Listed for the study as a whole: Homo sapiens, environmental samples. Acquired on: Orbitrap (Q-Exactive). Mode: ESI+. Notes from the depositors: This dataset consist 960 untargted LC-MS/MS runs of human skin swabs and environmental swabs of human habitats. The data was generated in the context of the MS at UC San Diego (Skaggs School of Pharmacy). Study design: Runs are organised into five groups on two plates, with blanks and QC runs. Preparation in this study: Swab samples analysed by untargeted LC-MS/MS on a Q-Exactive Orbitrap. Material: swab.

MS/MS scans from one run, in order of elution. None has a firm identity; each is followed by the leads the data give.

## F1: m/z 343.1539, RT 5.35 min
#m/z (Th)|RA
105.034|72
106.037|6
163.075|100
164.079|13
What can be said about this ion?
[M+H]+ of C20H22O5; best candidate, uncertain: Di(propylene glycol) dibenzoate, CC(COCC(C)OC(=O)c1ccccc1)OC(=O)c1ccccc1.
Possible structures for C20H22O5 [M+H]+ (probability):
- Di(propylene glycol) dibenzoate, CC(COCC(C)OC(=O)c1ccccc1)OC(=O)c1ccccc1 0.61
- 2-(2-benzoyloxypropoxy)propyl benzoate, CC(COC(=O)c1ccccc1)OCC(C)OC(=O)c1ccccc1 0.11
- 3-(3-benzoyloxypropoxy)propyl benzoate, O=C(OCCCOCCCOC(=O)c1ccccc1)c1ccccc1 0.10
- 2-(1-benzoyloxypropan-2-yloxy)propyl benzoate, CC(COC(=O)c1ccccc1)OC(C)COC(=O)c1ccccc1 0.09
- not listed 0.09
Annotated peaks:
- m/z 105.034 C7H5O+
- m/z 163.075 C10H11O2+

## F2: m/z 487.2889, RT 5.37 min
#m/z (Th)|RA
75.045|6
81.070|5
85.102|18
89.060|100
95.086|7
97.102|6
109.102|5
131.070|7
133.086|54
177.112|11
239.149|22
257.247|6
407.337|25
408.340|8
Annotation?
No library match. Formula candidates: C25H43O9+, score 0.27. Fragments with one fitting formula: 133.086 C6H13O3+, 131.070 C6H11O3+, 97.102 C7H13+, 95.086 C7H11+, 89.060 C4H9O2+, 85.102 C6H13+, 81.070 C6H9+, 75.045 C3H7O2+.

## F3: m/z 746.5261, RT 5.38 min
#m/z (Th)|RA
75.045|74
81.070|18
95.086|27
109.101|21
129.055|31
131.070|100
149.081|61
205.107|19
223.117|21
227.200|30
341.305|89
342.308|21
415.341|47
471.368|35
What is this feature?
[M+NH4]+ of C36H72O14; a weak lead is CCCCCCCCCCCCCCCCCC(=O)OCC(O)COCC(O)COCC(O)COCC(O)COCC(O)COCC(O)CO or something close to it.
Possible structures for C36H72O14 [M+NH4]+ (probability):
- CCCCCCCCCCCCCCCCCC(=O)OCC(O)COCC(O)COCC(O)COCC(O)COCC(O)COCC(O)CO 0.18
- CC(C)CCCCCCCCCCCCCCC(=O)OCC(O)COCC(O)COCC(O)COCC(O)COCC(O)COCC(O)CO 0.04
- CCCCCCCCCCCCCCCCCC(=O)OC(CO)COCC(O)COCC(O)COCC(O)COCC(O)COCC(O)CO 0.03
- CCCCCCCCCCCCCCCCCC(=O)OC(COCC(O)COCC(O)CO)COCC(O)COCC(O)COCC(O)CO 0.03
- CCCCCCCCCCCCCCCCCC(=O)OC(COCC(O)CO)COCC(O)COCC(O)COCC(O)COCC(O)CO 0.03
- not listed 0.69
Annotated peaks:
- m/z 75.045 C3H7O2+
- m/z 81.070 C6H9+
- m/z 95.086 C7H11+
- m/z 109.101 C8H13+
- m/z 129.055 C6H9O3+
- m/z 131.070 C6H11O3+
- m/z 149.081 C6H13O4+
- m/z 205.107 C9H17O5+
- m/z 223.117 C9H19O6+
- m/z 227.200 C14H27O2+
- m/z 341.305 C21H41O3+
